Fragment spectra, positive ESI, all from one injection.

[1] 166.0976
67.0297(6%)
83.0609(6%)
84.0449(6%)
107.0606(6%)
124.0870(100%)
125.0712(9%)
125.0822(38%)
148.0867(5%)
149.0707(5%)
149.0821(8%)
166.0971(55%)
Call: C8H12N3O+; most likely C8H11N3O as [M+H]+. No structure assigned. Observed at 12.0 min.
Peak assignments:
166.0971 C8H12N3O+ precursor
149.0707 C8H9N2O+ (loss of NH3)
148.0867 C8H10N3+ (loss of H2O)
125.0712 C6H9N2O+ (loss of C2H3N)
124.0870 C6H10N3+ (loss of C2H2O)
107.0606 C6H7N2+ (loss of C2H5NO)
84.0449 C4H6NO+ (loss of C4H6N2)
83.0609 C4H7N2+ (loss of C4H5NO)
67.0297 C3H3N2+ (loss of C5H9NO)
Possible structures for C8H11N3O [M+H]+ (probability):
N-(2,5-dimethylpyrimidin-4-yl)acetamide, CC(=O)Nc1nc(C)ncc1C (in silico), p=9%
CC(=O)Nc1cnc(C)nc1C (in silico), p=4%
CC(=O)Nc1nc(C)cnc1C (in silico), p=4%
not listed, p=83%

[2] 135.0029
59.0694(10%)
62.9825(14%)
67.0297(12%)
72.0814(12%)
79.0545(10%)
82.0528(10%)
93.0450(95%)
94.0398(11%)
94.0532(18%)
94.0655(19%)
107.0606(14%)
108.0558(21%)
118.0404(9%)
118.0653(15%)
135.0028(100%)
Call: Formula: undetermined. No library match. Observed at 12.1 min.

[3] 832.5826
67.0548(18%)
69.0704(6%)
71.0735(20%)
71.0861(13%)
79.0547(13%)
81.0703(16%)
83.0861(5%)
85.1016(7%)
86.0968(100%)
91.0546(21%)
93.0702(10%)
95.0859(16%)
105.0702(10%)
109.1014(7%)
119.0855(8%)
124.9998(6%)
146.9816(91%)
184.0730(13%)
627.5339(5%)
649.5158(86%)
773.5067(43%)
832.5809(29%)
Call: C46H84NNaO8P+; most likely C46H84NO8P as [M+Na]+. No structure assigned. Class: Glycerophospholipids. Observed at 12.1 min.
Peak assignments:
832.5809 C46H84NNaO8P+ precursor
146.9816 C2H5NaO4P+
119.0855 C9H11+
109.1014 C8H13+
105.0702 C8H9+
95.0859 C7H11+
93.0702 C7H9+
91.0546 C7H7+
86.0968 C5H12N+
85.1016 C6H13+
83.0861 C6H11+
81.0703 C6H9+
79.0547 C6H7+
71.0861 C5H11+
69.0704 C5H9+
67.0548 C5H7+

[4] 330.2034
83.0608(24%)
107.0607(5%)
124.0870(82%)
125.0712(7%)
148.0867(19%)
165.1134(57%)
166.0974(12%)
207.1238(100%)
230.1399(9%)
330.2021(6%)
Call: Best ion formula, uncertain: C16H24N7O+. Another ion of the same compound would help confirm this. Observed at 12.1 min.
Peak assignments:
330.2021 C16H24N7O+ precursor
230.1399 C12H16N5+ (loss of C4H8N2O)
207.1238 C10H15N4O+ (loss of C6H9N3)
166.0974 C8H12N3O+ (loss of C8H12N4)
165.1134 C8H13N4+ (loss of C8H11N3O)
148.0867 C8H10N3+ (loss of C8H14N4O)
125.0712 C6H9N2O+
124.0870 C6H10N3+
107.0607 C6H7N2+
83.0608 C4H7N2+

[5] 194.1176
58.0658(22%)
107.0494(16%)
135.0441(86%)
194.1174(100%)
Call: [M]+ of C11H16NO2; a weak lead is (4-carboxyphenyl)methyl-trimethylazanium, C[N+](C)(C)Cc1ccc(C(=O)O)cc1 or something close to it. Observed at 12.1 min.
Peak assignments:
194.1174 C11H16NO2+ precursor
135.0441 C8H7O2+ (loss of C3H9N)
107.0494 C7H7O+ (loss of C4H9NO)
58.0658 C3H8N+ (loss of C8H8O2)
Possible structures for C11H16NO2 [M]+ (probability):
(4-carboxyphenyl)methyl-trimethylazanium, C[N+](C)(C)Cc1ccc(C(=O)O)cc1, p=35%
(3-carboxyphenyl)methyl-trimethylazanium, C[N+](C)(C)Cc1cccc(C(=O)O)c1, p=6%
not listed, p=59%

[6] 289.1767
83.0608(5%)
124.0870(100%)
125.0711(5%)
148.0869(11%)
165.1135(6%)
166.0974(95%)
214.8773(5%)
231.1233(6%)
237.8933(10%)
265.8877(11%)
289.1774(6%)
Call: C14H21N6O+; most likely C14H20N6O as [M+H]+. No structure assigned. This scan alone may not settle the call. Observed at 12.1 min.
Peak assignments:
289.1774 C14H21N6O+ precursor
166.0974 C8H12N3O+ (loss of C6H9N3)
165.1135 C8H13N4+ (loss of C6H8N2O)
148.0869 C8H10N3+ (loss of C6H11N3O)
125.0711 C6H9N2O+ (loss of C8H12N4)
124.0870 C6H10N3+ (loss of C8H11N3O)
83.0608 C4H7N2+

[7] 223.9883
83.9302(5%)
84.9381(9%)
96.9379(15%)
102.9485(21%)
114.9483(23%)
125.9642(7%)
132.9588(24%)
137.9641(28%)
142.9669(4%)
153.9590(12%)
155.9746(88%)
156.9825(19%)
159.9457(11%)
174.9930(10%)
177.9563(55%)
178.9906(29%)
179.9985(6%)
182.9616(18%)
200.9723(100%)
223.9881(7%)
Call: Reads as inorganic or metal-containing ion. Observed at 12.1 min.

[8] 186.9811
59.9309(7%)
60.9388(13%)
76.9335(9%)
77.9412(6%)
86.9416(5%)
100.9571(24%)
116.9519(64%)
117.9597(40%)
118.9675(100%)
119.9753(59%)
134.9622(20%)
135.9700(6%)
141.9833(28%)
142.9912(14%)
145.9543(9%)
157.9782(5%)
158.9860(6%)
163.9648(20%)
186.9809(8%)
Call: Reads as inorganic or metal-containing ion. Observed at 12.1 min.

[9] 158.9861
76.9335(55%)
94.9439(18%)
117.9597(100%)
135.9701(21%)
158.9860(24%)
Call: Reads as inorganic or metal-containing ion. Observed at 12.1 min.

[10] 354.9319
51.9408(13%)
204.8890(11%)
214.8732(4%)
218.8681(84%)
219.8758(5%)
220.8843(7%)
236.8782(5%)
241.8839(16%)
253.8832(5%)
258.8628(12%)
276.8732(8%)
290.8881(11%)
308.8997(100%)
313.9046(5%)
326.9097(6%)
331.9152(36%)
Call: Reads as inorganic or metal-containing ion. Observed at 12.1 min.

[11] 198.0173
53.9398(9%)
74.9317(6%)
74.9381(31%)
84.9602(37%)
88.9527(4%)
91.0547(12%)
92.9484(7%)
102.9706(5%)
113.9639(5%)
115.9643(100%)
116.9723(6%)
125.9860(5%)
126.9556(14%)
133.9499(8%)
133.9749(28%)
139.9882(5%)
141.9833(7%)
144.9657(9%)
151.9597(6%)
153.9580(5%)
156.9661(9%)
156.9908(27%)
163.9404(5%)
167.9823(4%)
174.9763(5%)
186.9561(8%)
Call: Reads as inorganic or metal-containing ion. Observed at 12.2 min.

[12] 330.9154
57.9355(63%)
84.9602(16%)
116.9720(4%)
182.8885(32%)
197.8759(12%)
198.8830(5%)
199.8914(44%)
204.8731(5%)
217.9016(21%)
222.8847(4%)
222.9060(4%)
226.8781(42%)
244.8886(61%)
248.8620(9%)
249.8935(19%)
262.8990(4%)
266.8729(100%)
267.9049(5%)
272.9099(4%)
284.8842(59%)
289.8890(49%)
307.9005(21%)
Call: Reads as inorganic or metal-containing ion. Observed at 12.2 min.

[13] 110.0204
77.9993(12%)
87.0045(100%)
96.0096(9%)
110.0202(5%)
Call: Likely magnesium adduct ion: MgC2H4N3O+. This scan alone may not settle the call. Observed at 12.2 min.

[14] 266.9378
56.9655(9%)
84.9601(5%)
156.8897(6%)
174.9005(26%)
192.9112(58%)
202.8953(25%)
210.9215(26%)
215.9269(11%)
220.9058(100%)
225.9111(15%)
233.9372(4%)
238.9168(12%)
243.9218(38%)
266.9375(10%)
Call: Reads as inorganic or metal-containing ion. Observed at 12.2 min.

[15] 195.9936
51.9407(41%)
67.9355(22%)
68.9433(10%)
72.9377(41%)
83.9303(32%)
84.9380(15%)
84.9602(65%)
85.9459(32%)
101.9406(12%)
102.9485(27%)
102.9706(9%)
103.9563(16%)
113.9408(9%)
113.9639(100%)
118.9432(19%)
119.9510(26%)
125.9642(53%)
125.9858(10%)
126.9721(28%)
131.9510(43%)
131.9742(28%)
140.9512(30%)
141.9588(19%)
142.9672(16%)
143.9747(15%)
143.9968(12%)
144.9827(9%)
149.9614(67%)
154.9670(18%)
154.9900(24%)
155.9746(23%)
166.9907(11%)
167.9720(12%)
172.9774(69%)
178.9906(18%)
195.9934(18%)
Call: Reads as inorganic or metal-containing ion. Observed at 12.2 min.

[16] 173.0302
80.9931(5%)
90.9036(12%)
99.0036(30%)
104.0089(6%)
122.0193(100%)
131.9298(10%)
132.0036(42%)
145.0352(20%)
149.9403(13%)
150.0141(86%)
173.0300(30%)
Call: Reads as inorganic or metal-containing ion. This scan alone may not settle the call. Observed at 12.2 min.

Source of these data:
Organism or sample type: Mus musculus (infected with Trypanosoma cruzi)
MS platform: Q Exactive
Preparation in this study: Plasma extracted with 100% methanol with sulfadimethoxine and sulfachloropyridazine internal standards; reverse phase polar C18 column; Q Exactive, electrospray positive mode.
Extract: methanol (100%)
Health: acute Chagas disease
Method: polar C18, positive mode, Q Exactive
Material: blood plasma
Latitude and longitude as deposited: 35.19 N, 97.44 W
Treatment: carnitine
Dataset: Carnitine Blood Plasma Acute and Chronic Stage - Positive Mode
